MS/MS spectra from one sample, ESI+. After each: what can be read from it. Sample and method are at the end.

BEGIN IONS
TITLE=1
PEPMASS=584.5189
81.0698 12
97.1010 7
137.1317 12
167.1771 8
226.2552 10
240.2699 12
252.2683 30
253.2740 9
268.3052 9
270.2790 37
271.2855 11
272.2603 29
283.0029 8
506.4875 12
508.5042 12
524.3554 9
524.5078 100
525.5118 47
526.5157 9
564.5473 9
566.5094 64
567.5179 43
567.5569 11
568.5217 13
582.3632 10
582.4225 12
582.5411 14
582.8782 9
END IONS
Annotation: Neutral losses: H2O to 566.5094. By mass alone: 137.1317 C10H17+, 97.1010 C7H13+, 81.0698 C6H9+. Formula: undetermined. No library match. Retention 9.8 min.

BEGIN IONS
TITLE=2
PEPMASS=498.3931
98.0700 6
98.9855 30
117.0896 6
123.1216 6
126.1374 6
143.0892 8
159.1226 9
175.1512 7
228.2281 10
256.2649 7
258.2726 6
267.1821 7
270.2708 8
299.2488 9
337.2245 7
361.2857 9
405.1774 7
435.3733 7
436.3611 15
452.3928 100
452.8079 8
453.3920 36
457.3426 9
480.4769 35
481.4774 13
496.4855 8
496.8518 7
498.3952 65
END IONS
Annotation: Tentative composition C30H53NNaO3+. This ion alone may not settle the call. Retention 9.1 min.

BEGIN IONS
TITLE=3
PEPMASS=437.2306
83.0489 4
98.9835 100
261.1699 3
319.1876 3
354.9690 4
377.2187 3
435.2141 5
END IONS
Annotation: Tentative formulas, best first: C20H38O8P+, score 0.47. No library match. Retention 10.3 min.

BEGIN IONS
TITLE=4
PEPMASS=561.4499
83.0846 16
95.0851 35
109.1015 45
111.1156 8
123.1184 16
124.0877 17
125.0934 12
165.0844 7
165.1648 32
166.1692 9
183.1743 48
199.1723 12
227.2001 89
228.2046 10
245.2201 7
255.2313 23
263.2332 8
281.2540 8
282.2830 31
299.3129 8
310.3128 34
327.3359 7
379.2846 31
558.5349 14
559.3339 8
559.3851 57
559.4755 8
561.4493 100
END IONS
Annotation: By mass alone: 165.1648 C12H21+, 109.1015 C8H13+, 95.0851 C7H11+, 83.0846 C6H11+. Formula: undetermined. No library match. Retention 9.3 min.

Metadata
Source: Homo sapiens
MS platform: maXis
Study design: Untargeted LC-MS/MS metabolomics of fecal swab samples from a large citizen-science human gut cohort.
Clinical group: unhealthy (not otherwise specified)
Material: feces
Extract: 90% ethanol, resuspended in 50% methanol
Title: AmericanGut3K dataset
Accession: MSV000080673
